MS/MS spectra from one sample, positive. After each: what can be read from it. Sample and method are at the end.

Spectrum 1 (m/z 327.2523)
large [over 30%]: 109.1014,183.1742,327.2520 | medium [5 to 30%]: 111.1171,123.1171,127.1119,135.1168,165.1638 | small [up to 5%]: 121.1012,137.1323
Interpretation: Small ions: 165.1638 C12H21+, 135.1168 C10H15+, 127.1119 C8H15O+, 123.1171 C9H15+, 111.1171 C8H15+, 109.1014 C8H13+. RT = 384 s

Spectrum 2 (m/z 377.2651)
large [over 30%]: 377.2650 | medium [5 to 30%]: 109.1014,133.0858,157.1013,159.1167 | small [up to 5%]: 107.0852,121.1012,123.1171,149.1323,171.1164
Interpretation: Small ions: 171.1164 C13H15+, 159.1167 C12H15+, 157.1013 C12H13+, 149.1323 C11H17+, 133.0858 C6H13O3+, 123.1171 C9H15+, 109.1014 C8H13+, 107.0852 C8H11+. RT = 383 s

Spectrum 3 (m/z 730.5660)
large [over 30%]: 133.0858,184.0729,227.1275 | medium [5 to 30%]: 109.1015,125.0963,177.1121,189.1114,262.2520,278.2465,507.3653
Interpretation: Small ions: 133.0858 C6H13O3+, 125.0963 C8H13O+, 109.1015 C8H13+. RT = 386 s

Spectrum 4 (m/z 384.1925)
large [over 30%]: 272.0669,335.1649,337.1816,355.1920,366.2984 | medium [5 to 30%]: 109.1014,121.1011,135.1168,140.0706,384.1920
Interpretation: Small ions: 140.0706 C7H10NO2+, 135.1168 C10H15+, 109.1014 C8H13+. RT = 398 s

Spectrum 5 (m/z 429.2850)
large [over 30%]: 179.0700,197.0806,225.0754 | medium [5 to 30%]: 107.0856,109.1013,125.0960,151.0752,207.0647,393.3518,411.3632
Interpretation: Small ions: 125.0960 C8H13O+, 109.1013 C8H13+, 107.0856 C8H11+. RT = 386 s

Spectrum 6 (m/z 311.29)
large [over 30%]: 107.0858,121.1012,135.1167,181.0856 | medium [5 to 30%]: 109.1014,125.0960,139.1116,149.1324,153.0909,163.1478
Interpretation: Small ions: 109.1014 C8H13+, 107.0858 C8H11+. RT = 381 s

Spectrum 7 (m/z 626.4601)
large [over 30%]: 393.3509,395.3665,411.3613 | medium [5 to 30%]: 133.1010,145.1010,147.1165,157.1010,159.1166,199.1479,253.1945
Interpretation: Small ions: 159.1166 C12H15+, 157.1010 C12H13+, 147.1165 C11H15+, 145.1010 C11H13+, 133.1010 C10H13+. RT = 388 s

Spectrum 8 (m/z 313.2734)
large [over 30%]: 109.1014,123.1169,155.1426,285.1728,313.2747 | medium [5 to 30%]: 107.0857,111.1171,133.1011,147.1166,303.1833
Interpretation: Small ions: 123.1169 C9H15+, 111.1171 C8H15+, 109.1014 C8H13+, 107.0857 C8H11+. RT = 379 s

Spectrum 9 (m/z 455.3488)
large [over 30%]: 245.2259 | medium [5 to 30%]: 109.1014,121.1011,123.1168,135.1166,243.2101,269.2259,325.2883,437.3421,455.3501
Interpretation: Small ions: 135.1166 C10H15+, 123.1168 C9H15+, 109.1014 C8H13+. RT = 387 s

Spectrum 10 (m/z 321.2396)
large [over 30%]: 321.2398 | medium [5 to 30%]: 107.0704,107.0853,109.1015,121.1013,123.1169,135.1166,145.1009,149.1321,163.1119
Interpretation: Small ions: 123.1169 C9H15+, 109.1015 C8H13+, 107.0853 C8H11+, 107.0704 C4H11O3+. RT = 380 s

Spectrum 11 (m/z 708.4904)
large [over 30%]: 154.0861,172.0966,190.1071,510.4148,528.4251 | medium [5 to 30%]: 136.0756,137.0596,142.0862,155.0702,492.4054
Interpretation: Small ions: 155.0702 C8H11O3+, 142.0862 C7H12NO2+. RT = 378 s

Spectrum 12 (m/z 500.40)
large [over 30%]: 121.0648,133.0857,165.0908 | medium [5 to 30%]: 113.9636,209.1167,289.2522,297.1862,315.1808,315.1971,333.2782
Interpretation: Small ions: 121.0648 C8H9O+. RT = 396 s

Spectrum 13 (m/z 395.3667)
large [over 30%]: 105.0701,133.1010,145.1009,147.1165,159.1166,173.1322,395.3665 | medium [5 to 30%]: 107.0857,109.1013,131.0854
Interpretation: Small ions: 173.1322 C13H17+, 159.1166 C12H15+, 147.1165 C11H15+, 145.1009 C11H13+, 133.1010 C10H13+, 131.0854 C10H11+, 109.1013 C8H13+, 107.0857 C8H11+, 105.0701 C8H9+. RT = 384 s

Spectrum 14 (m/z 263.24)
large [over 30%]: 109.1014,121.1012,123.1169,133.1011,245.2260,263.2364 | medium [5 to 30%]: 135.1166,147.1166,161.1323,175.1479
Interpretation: No annotation. RT = 396 s

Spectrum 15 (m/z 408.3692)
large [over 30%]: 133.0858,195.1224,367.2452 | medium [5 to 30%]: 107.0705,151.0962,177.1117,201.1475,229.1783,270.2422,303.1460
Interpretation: Small ions: 133.0858 C6H13O3+, 107.0705 C4H11O3+. RT = 380 s

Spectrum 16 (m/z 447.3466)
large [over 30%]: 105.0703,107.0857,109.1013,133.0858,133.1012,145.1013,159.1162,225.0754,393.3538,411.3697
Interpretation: Small ions: 159.1162 C12H15+, 145.1013 C11H13+, 133.1012 C10H13+, 133.0858 C6H13O3+, 109.1013 C8H13+, 107.0857 C8H11+, 105.0703 C8H9+. RT = 387 s

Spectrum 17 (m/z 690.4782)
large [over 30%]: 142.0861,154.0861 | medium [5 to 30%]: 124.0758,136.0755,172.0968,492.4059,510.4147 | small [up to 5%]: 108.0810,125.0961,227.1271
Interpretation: Small ions: 172.0968 C8H14NO3+, 142.0861 C7H12NO2+, 124.0758 C7H10NO+. RT = 390 s

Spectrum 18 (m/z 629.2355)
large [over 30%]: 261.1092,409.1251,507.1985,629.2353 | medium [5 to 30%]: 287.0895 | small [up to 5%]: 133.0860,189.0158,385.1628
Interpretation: Unassigned. RT = 382 s

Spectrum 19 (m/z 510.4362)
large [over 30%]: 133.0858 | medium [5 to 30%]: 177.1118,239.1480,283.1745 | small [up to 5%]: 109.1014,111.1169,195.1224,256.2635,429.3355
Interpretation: Small ions: 133.0858 C6H13O3+. RT = 383 s

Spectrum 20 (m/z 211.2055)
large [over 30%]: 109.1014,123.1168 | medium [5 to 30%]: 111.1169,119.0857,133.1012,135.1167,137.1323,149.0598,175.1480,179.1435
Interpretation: Small ions: 137.1323 C10H17+, 123.1168 C9H15+, 111.1169 C8H15+, 109.1014 C8H13+. RT = 379 s

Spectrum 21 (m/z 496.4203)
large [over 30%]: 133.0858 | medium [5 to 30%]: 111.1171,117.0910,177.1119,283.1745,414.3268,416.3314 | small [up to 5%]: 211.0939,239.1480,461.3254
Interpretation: Small ions: 133.0858 C6H13O3+, 117.0910 C6H13O2+, 111.1171 C8H15+. RT = 397 s

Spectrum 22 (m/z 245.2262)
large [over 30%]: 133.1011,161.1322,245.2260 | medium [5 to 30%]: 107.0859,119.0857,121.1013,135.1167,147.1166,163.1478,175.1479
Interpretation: Small ions: 163.1478 C12H19+, 161.1322 C12H17+, 147.1166 C11H15+, 135.1167 C10H15+, 133.1011 C10H13+, 119.0857 C9H11+, 107.0859 C8H11+. RT = 384 s

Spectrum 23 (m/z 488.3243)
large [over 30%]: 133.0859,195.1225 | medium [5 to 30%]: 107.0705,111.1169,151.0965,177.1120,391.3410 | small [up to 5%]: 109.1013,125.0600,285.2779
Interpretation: Small ions: 133.0859 C6H13O3+, 111.1169 C8H15+, 107.0705 C4H11O3+. RT = 396 s

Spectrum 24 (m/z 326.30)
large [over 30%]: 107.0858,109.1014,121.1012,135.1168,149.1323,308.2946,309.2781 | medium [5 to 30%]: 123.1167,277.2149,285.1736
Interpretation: Small ions: 123.1167 C9H15+, 109.1014 C8H13+, 107.0858 C8H11+. RT = 377 s

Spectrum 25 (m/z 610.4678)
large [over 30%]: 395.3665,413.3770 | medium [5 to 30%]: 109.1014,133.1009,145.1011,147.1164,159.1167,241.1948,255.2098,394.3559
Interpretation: Small ions: 159.1167 C12H15+, 147.1164 C11H15+, 145.1011 C11H13+, 133.1009 C10H13+, 109.1014 C8H13+. RT = 400 s

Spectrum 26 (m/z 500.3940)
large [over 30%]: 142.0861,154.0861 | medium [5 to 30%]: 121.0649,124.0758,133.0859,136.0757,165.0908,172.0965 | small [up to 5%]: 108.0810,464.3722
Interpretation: Small ions: 142.0861 C7H12NO2+, 136.0757 C8H10NO+, 133.0859 C6H13O3+, 124.0758 C7H10NO+, 121.0649 C8H9O+. RT = 391 s

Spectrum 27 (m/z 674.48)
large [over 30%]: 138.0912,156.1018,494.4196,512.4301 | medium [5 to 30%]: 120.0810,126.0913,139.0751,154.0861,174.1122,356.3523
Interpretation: Small ions: 156.1018 C8H14NO2+, 126.0913 C7H12NO+, 120.0810 C8H10N+. RT = 400 s

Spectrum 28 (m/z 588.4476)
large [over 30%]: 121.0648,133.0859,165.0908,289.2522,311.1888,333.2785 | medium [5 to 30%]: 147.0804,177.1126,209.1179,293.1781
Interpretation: Small ions: 133.0859 C6H13O3+, 121.0648 C8H9O+. RT = 389 s

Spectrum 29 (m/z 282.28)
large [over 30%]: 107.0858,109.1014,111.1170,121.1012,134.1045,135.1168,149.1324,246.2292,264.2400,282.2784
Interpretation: Small ions: 111.1170 C8H15+, 109.1014 C8H13+. RT = 399 s

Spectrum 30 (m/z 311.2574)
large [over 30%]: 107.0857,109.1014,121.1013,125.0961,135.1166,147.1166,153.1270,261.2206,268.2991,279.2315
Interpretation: Small ions: 135.1166 C10H15+, 125.0961 C8H13O+, 109.1014 C8H13+, 107.0857 C8H11+. RT = 397 s

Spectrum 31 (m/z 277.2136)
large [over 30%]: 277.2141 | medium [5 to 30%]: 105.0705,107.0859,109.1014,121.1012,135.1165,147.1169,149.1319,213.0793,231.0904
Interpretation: Small ions: 109.1014 C8H13+. RT = 387 s

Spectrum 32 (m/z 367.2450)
large [over 30%]: 201.1482,367.2447 | medium [5 to 30%]: 127.1115,145.1221,158.9942,173.0104,174.9897,189.0052,223.1301,303.1457
Interpretation: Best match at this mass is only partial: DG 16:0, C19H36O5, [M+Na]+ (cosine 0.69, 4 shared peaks). RT = 378 s

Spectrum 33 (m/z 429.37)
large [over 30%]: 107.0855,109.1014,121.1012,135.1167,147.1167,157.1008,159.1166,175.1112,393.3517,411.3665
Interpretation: Small ions: 159.1166 C12H15+, 157.1008 C12H13+, 147.1167 C11H15+, 135.1167 C10H15+, 109.1014 C8H13+, 107.0855 C8H11+. RT = 396 s

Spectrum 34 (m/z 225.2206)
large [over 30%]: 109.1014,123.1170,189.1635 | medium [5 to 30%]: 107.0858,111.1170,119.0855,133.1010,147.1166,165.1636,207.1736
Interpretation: Small ions: 165.1636 C12H21+, 123.1170 C9H15+, 111.1170 C8H15+, 109.1014 C8H13+. RT = 397 s

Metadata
Listed for the study as a whole: Homo sapiens, Felis catus
Acquired on: qExactive
Preparation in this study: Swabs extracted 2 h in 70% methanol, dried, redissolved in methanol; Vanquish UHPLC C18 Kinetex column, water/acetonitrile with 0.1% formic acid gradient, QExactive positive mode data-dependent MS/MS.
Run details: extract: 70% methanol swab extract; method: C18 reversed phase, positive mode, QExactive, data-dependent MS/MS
Project: Fermentation Festival Samples GNPS
